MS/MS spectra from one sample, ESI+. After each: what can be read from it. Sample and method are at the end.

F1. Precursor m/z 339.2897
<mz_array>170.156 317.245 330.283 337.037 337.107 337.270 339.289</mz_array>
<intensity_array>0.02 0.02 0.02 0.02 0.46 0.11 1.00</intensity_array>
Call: Tentative composition C21H39O3+. A better scan would help confirm this. RT = 443 s

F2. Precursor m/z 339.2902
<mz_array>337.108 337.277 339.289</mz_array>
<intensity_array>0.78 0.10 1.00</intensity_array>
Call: Tentative composition C21H39O3+. A better scan would help confirm this. RT = 445 s

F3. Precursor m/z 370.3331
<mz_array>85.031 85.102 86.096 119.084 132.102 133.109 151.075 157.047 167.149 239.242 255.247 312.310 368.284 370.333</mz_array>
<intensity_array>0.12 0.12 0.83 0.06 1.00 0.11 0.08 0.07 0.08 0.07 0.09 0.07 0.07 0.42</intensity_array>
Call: The ion is C22H44NO3+. A better scan would help confirm this. Confidence 0.96. RT = 445 s

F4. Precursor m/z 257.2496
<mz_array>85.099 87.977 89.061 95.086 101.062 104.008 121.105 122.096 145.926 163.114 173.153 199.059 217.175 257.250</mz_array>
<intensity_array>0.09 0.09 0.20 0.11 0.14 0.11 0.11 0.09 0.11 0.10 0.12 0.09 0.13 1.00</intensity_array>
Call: Main product ions: 173.153 C10H21O2+, 101.062 C5H9O2+. Tentative composition C16H33O2+. RT = 446 s

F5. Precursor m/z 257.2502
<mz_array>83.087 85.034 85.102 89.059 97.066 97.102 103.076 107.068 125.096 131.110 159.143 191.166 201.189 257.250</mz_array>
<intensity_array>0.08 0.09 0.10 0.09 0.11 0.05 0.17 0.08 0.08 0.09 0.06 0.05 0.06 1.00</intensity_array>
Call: Tentative composition C16H33O2+. RT = 449 s

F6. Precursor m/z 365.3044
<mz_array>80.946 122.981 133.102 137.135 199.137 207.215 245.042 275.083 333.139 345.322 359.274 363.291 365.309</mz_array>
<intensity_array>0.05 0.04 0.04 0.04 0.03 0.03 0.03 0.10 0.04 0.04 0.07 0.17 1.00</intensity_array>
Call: Tentative composition C23H41O3+. A better scan would help confirm this. RT = 450 s

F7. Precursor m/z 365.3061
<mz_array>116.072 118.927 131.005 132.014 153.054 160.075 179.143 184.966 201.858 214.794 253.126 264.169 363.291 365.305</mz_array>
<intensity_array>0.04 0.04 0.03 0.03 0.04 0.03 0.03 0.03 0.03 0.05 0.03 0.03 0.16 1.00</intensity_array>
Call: Tentative composition C23H41O3+. A better scan would help confirm this. RT = 450 s

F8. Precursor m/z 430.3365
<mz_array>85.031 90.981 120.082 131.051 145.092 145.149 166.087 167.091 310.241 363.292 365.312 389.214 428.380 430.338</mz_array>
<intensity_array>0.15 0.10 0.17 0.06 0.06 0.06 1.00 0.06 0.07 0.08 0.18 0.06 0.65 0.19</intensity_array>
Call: Peaks explained: 363.292 C23H39O3+, 310.241 C18H32NO3+, 166.087 C9H12NO2+, 131.051 C9H7O+, 120.082 C8H10N+. Tentative composition C27H44NO3+. Confidence 0.55. RT = 451 s

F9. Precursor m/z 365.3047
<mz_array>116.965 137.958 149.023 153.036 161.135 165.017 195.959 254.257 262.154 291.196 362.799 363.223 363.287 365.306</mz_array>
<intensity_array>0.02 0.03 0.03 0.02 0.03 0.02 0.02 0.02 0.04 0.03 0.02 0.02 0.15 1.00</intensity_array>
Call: Tentative composition C23H41O3+. A better scan would help confirm this. RT = 451 s

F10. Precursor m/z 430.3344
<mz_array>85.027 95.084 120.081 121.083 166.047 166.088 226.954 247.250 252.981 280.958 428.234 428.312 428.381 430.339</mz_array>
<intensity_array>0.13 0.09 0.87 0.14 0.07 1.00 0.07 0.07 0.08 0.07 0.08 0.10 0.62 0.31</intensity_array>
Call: The ion is C27H44NO3+. A better scan would help confirm this. Confidence 0.98. RT = 452 s

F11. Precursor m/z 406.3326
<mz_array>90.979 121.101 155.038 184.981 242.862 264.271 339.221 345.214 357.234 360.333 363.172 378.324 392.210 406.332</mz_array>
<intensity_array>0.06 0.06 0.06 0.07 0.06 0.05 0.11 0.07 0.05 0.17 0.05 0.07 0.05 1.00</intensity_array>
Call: The ion is C25H44NO3+. A better scan would help confirm this. RT = 455 s

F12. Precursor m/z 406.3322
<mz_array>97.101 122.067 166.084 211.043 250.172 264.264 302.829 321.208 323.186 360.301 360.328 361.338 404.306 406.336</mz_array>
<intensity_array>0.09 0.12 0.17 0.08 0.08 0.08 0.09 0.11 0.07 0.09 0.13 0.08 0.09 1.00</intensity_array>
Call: The ion is C25H44NO3+. A better scan would help confirm this. RT = 456 s

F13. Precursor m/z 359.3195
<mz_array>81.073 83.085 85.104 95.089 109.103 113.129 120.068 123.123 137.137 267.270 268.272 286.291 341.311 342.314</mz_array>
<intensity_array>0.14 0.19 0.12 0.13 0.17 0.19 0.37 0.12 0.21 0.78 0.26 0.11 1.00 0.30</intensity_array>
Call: Peaks explained: 267.270 C18H35O+, 109.103 C8H13+, 83.085 C6H11+. Ion C21H43O4+, likely [M+H]+ of C21H42O4; structure open. RT = 459 s

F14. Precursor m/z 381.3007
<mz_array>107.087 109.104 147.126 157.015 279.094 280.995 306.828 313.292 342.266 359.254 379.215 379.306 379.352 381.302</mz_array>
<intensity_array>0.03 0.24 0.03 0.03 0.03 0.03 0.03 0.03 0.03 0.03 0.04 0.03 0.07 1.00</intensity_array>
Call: Tentative composition C23H41O4+. A better scan would help confirm this. RT = 460 s

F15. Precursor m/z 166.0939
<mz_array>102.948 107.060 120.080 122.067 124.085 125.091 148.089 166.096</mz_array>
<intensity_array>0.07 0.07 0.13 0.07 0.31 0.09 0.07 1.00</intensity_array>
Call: Tentative composition C6H13N3NaO+. A better scan would help confirm this. Confidence 0.54. RT = 464 s

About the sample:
Sample origin: Homo sapiens
MS platform: impact
Preparation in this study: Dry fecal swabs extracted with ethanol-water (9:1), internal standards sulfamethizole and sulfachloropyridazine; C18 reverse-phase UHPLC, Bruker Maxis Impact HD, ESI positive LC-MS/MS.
Clinical group: healthy
Method: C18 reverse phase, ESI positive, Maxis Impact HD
Time: day 2
Material: feces
Extract: ethanol-water (9:1)
Project: Malawi Legume Study
Keywords: Stool, metabolomics
